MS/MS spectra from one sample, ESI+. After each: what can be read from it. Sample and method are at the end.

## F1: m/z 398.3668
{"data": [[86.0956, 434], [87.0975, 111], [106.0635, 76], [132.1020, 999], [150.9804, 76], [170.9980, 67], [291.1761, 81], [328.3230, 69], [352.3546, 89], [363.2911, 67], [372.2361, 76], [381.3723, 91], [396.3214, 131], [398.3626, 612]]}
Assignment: Tentative composition C24H48NO3+. Class: Carboxylic acids and derivatives. Retention 11.2 min.
Peaks: 86.0956 C5H12N+; 132.1020 C6H14NO2+; 328.3230 C20H42NO2+; 398.3626 precursor

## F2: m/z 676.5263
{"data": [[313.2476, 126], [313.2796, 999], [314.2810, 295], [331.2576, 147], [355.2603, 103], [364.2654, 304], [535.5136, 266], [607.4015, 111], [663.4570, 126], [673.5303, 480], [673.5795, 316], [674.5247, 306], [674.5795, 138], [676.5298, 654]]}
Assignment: Tentative composition C37H75NO7P+. Retention 12.7 min.

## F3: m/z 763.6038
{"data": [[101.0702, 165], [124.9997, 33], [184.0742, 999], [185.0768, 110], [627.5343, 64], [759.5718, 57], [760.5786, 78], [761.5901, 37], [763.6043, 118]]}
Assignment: Likely the lipid PC 34:0 (C42H84NO8P, [M+H]+). What was isolated is the M+1 isotope of that ion. Retention 12.1 min.

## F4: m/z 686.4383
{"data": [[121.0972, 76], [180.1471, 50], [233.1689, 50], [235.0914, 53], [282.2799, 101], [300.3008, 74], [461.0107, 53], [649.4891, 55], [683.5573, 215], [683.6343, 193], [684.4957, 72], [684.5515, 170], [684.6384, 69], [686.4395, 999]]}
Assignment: By mass alone: 121.0972 C4H13N2O2+. Retention 13.9 min.

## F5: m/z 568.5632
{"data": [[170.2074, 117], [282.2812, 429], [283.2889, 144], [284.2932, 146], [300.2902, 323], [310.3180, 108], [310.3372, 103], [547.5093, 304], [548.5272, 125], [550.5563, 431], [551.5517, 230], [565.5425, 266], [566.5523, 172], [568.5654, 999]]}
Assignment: Tentative composition C36H74NO3+. This scan alone may not settle the call. Retention 13.2 min.

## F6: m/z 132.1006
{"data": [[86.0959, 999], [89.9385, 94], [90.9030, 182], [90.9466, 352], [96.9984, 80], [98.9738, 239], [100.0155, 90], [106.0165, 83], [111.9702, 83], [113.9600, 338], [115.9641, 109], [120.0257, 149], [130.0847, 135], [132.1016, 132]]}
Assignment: Neutral losses: CH2O2 to 86.0959. By mass alone: 86.0959 C5H12N+. Retention 15.0 min.

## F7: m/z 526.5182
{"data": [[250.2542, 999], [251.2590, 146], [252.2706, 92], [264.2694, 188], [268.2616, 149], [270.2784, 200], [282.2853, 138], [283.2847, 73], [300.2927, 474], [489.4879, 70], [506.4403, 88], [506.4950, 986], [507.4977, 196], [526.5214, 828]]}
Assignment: Tentative composition C33H68NO3+. This scan alone may not settle the call. Retention 13.5 min.

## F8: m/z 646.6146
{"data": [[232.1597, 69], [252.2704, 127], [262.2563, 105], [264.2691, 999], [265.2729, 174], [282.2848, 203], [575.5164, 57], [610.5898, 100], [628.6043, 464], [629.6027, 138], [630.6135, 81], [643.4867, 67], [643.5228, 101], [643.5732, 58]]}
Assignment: Likely the lipid Cer 42:3;O2 (C42H79NO3, [M+H]+). This scan alone may not settle the call. Retention 14.4 min.
Peaks: 252.2704 C17H34N+; 264.2691 C18H34N+; 610.5898 C42H76NO+; 628.6043 C42H78NO2+

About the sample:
Source: Mus musculus
Instrument: maXis
Preparation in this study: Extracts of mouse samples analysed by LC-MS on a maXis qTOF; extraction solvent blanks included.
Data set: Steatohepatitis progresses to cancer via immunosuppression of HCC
Keywords: HCC, NAFLD, NASH
